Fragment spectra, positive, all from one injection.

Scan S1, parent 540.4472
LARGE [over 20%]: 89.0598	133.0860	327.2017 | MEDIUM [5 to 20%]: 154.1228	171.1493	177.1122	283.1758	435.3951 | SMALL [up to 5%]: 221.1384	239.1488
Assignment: Fragment formulas: 327.2017 C14H31O8+, 283.1758 C12H27O7+, 239.1488 C10H23O6+, 154.1228 C9H16NO+. [M+NH4]+ of C28H58O8; a weak lead is CCCCCCCCCCCCCCOCCOCCOCCOCCOCCOCCOCCO or something close to it. Estimated probability 0.60. Observed at 11.3 min.
Possible structures for C28H58O8 [M+NH4]+ (probability): CCCCCCCCCCCCCCOCCOCCOCCOCCOCCOCCOCCO, p=60%; other, p=40%

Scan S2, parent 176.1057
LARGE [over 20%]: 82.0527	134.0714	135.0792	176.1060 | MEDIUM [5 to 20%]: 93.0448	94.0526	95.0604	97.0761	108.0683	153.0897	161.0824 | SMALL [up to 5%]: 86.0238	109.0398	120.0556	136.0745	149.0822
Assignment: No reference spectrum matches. No formula scored well. Small ions: 161.0824 C8H9N4+, 134.0714 C7H8N3+. Observed at 11.7 min.

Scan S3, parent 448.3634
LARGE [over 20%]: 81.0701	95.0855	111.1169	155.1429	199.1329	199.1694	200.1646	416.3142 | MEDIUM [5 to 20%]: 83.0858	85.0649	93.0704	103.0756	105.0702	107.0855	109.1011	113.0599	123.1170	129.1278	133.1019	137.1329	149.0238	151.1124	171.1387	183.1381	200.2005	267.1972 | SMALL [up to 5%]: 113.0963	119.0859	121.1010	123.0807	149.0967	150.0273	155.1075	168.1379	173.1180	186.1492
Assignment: Composition C24H50NO6+; not identified further. A better scan would help confirm this. Estimated probability 0.96. Observed at 11.2 min.

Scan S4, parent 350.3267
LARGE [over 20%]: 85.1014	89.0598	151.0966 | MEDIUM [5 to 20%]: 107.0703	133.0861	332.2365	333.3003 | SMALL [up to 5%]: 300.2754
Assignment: [M+NH4]+ of C19H40O4; a weak lead is 2-[2-(2-tridecoxyethoxy)ethoxy]ethanol, CCCCCCCCCCCCCOCCOCCOCCO or something close to it. Estimated probability 0.58. Observed at 11.2 min.
Possible structures for C19H40O4 [M+NH4]+ (probability): 2-[2-(2-tridecoxyethoxy)ethoxy]ethanol, CCCCCCCCCCCCCOCCOCCOCCO, p=58%; other, p=42%

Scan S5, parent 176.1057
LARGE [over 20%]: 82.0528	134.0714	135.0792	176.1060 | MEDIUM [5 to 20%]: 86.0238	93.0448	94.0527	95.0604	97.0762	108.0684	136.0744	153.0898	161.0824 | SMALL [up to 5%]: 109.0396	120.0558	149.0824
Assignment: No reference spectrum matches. No formula scored well. Small ions: 161.0824 C8H9N4+, 134.0714 C7H8N3+. Observed at 11.6 min.

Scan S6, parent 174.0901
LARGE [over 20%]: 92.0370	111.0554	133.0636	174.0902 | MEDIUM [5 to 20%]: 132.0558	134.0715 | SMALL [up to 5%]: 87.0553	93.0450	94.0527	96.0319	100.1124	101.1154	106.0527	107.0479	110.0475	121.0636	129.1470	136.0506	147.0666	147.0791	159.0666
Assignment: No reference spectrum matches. No formula scored well. Precursor loses HCN to 147.0791. Small ions: 134.0715 C7H8N3+, 132.0558 C7H6N3+. Observed at 11.4 min.

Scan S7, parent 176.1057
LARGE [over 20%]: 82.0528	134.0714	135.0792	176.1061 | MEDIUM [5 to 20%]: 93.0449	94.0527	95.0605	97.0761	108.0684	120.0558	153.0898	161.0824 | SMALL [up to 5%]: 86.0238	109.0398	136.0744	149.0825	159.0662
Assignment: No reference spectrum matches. No formula scored well. Small ions: 161.0824 C8H9N4+, 134.0714 C7H8N3+, 120.0558 C6H6N3+. Observed at 11.5 min.

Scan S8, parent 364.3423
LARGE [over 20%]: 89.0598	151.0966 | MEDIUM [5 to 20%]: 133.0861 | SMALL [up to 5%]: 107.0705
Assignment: Peaks explained: 151.0966 C6H15O4+, 107.0705 C4H11O3+. [M+NH4]+ of C20H42O4; a weak lead is 2-[2-(2-tetradecoxyethoxy)ethoxy]ethanol, CCCCCCCCCCCCCCOCCOCCOCCO or something close to it. Estimated probability 0.60. Observed at 11.4 min.
Possible structures for C20H42O4 [M+NH4]+ (probability): 2-[2-(2-tetradecoxyethoxy)ethoxy]ethanol, CCCCCCCCCCCCCCOCCOCCOCCO, p=60%; other, p=40%

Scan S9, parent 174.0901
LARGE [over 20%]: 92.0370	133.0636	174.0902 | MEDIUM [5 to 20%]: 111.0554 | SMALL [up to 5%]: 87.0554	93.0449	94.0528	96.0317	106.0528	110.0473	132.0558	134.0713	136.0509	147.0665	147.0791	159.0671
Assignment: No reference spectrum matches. No formula scored well. Precursor loses HCN to 147.0791. Small ions: 159.0671 C8H7N4+, 134.0713 C7H8N3+, 132.0558 C7H6N3+. Observed at 11.7 min.

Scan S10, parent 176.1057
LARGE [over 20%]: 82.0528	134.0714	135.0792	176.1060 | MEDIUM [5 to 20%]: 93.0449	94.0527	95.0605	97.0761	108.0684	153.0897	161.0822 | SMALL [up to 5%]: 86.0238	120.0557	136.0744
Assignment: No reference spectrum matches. No formula scored well. Small ions: 161.0822 C8H9N4+, 134.0714 C7H8N3+. Observed at 11.4 min.

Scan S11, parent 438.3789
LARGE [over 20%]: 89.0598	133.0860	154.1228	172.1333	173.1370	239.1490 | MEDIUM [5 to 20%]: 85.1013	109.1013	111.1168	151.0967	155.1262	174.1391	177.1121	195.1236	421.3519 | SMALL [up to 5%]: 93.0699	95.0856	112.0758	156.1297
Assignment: Ion formula probably C23H52NO6+. Estimated probability 0.57. Observed at 11.2 min.

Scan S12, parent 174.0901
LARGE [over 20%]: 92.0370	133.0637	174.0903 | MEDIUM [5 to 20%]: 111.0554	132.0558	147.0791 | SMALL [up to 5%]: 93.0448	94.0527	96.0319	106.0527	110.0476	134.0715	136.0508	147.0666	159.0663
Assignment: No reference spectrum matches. No formula scored well. Precursor loses HCN to 147.0791. Small ions: 134.0715 C7H8N3+, 132.0558 C7H6N3+. Observed at 11.8 min.

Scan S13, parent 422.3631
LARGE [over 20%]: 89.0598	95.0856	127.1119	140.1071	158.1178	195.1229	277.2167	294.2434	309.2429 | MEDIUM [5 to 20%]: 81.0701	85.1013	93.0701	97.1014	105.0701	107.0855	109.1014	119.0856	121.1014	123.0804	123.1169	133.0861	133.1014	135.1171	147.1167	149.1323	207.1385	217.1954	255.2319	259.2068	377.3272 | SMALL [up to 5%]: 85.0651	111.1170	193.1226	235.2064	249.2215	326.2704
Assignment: C26H48NO3+; most likely C26H47NO3 as [M+H]+. No structure assigned. Estimated probability 0.84. Observed at 11.2 min.

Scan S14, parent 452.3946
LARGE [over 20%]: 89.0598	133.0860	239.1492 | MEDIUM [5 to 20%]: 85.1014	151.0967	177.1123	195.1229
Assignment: Likely CCCCCCCCCCCCCCOCCOCCOCCOCCOCCO or a close isomer (C24H50O6, [M+NH4]+). Estimated probability 0.75. Observed at 11.3 min.
Possible structures for C24H50O6 [M+NH4]+ (probability): CCCCCCCCCCCCCCOCCOCCOCCOCCOCCO, p=75%; other, p=25%

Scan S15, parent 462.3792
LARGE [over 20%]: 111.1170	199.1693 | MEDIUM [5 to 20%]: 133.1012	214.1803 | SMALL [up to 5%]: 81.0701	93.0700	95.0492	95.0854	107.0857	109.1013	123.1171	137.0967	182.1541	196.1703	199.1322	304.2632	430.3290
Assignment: Ion formula probably C25H52NO6+. A better scan would help confirm this. Estimated probability 0.71. Observed at 11.3 min.

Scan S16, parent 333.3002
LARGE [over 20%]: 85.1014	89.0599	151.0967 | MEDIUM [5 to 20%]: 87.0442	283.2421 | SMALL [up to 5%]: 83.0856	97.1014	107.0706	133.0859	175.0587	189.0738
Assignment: [M+H]+ of C19H40O4; a weak lead is 2-[2-(2-tridecoxyethoxy)ethoxy]ethanol, CCCCCCCCCCCCCOCCOCCOCCO or something close to it. Estimated probability 0.51. Observed at 11.2 min.
Possible structures for C19H40O4 [M+H]+ (probability): 2-[2-(2-tridecoxyethoxy)ethoxy]ethanol, CCCCCCCCCCCCCOCCOCCOCCO, p=18%; other, p=82%

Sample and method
Source given for the study: environmental samples
Acquired on: Q Exactive
Study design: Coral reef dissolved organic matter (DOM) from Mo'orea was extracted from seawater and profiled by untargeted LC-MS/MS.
Setting: coral reef, Mo'orea
Method: Q Exactive LC-MS/MS, PPL extract
Material: seawater DOM (PPL extract)
Data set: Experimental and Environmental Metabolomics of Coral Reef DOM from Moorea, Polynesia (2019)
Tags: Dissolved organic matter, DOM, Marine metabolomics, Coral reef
